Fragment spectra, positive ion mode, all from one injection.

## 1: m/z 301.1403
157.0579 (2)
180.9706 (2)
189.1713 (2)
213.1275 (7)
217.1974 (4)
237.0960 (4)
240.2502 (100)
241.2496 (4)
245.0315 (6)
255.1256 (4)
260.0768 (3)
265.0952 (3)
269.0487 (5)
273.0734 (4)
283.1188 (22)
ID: The ion is C16H22NaO4+. This ion alone may not settle the call. Some main peaks are unassigned, so the spectrum may be mixed. RT 442 s.

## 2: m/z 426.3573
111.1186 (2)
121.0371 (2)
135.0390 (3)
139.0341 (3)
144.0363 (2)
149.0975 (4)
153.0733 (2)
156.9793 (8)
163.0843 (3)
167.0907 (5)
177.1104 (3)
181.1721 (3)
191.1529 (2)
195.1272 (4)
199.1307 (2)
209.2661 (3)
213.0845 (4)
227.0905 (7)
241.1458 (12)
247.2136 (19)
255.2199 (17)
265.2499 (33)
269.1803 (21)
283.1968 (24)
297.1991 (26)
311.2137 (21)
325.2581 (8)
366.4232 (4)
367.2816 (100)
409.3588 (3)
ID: Ion formula probably C25H48NO4+. RT 446 s.

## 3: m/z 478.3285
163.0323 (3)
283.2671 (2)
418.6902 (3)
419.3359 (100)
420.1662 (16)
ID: The ion is C24H49NO6P+. This scan alone may not settle the call. RT 448 s.

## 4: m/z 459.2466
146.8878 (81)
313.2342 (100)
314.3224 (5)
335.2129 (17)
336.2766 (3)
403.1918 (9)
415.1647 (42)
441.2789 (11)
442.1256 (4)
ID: Ion formula probably C21H41NaO7P+. This scan alone may not settle the call. RT 455 s.

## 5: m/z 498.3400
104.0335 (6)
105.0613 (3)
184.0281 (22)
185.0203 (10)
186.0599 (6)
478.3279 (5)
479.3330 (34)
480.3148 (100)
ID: Ion formula probably C27H48NO7+. This scan alone may not settle the call. Some main peaks are unassigned, so the spectrum may be mixed. RT 459 s.

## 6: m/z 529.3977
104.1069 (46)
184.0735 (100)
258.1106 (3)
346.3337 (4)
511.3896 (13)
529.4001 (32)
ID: Losses from the precursor: H2O to 511.3896. Small ions: 104.1069 C5H14NO+. Tentative formulas, best first: C25H58N2O7P+ (score 0.19, explains 84%). RT 460 s.

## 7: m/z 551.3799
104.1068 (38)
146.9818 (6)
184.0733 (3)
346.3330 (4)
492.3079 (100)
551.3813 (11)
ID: Losses from the precursor: C3H9N to 492.3079. Small ions: 104.1068 C5H14NO+. RT 460 s.

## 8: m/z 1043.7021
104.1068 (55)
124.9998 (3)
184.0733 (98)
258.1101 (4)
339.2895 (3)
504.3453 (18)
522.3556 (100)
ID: The ion is C52H105N2O14P2+. RT 466 s.
Fragment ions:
  184.0733: C5H15NO4P+
  104.1068: C5H14NO+

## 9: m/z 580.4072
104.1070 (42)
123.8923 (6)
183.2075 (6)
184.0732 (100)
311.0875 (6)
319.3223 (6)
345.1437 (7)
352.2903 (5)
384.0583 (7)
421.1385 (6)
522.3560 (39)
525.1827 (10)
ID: Ion formula probably C28H59N3O7P+. RT 466 s.
Fragment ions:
  522.3560: C26H53NO7P+ loss of C2H6N2
  184.0732: C5H15NO4P+
  104.1070: C5H14NO+

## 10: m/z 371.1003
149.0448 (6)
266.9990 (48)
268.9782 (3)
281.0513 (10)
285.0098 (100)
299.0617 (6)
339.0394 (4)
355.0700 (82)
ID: Likely siloxane background ion. This scan alone may not settle the call. RT 468 s.

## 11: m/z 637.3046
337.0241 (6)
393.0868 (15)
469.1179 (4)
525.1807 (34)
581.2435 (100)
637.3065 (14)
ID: Ion formula probably C33H51O8P2+. This ion alone may not settle the call. RT 470 s.
Fragment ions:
  637.3065: C33H51O8P2+ (precursor)
  581.2435: C29H43O8P2+ loss of C4H8
  525.1807: C25H35O8P2+ loss of C8H16
  393.0868: C15H23O8P2+
  337.0241: C11H15O8P2+

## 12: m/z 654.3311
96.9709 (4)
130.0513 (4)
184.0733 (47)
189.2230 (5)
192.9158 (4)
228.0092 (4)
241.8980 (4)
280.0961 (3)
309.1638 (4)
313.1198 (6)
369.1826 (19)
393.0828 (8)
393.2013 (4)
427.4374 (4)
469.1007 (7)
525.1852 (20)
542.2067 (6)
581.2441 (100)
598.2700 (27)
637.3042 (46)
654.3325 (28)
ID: Ion formula probably C33H54NO8P2+. This scan alone may not settle the call. RT 471 s.
Fragment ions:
  654.3325: C33H54NO8P2+ (precursor)
  637.3042: C33H51O8P2+ loss of NH3
  598.2700: C29H46NO8P2+ loss of C4H8
  581.2441: C29H43O8P2+ loss of C4H11N
  542.2067: C25H38NO8P2+ loss of C8H16
  369.1826: C19H30O5P+
  313.1198: C15H22O5P+
  309.1638: C24H21+
  184.0733: C5H15NO4P+

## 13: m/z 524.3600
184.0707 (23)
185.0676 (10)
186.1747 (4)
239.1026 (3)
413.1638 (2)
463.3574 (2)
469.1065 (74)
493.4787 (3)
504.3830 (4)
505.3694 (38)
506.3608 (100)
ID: Ion formula probably C26H53NO7P+. The selected precursor is its M+2 isotope peak. RT 474 s.

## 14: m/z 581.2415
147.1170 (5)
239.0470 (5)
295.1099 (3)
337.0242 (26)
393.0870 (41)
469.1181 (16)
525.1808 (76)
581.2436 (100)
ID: Losses from the precursor: C4H8 to 525.1808. Small ions: 147.1170 C11H15+. Tentative formulas, best first: C29H43O8P2+ (score 0.14, explains 100%). RT 474 s.

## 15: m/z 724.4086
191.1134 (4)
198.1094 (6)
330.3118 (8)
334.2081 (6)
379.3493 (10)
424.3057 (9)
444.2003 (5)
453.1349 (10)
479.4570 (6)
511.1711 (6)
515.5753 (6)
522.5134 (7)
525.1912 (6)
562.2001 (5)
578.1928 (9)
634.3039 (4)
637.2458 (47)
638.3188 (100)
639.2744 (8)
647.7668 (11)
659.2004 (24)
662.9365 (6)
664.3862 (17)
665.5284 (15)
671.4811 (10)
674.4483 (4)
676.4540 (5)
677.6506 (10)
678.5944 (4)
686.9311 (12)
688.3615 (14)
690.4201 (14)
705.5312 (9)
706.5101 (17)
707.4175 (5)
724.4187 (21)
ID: Losses from the precursor: H2S to 690.4201, C2H4O2 to 664.3862. RT 476 s.

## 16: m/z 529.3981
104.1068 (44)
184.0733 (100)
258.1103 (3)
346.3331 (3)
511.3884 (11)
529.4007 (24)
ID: Losses from the precursor: H2O to 511.3884. Small ions: 104.1068 C5H14NO+. Tentative formulas, best first: C25H58N2O7P+ (score 0.30, explains 100%). RT 485 s.

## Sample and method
Acquired on: LTQ Velos ETD
Study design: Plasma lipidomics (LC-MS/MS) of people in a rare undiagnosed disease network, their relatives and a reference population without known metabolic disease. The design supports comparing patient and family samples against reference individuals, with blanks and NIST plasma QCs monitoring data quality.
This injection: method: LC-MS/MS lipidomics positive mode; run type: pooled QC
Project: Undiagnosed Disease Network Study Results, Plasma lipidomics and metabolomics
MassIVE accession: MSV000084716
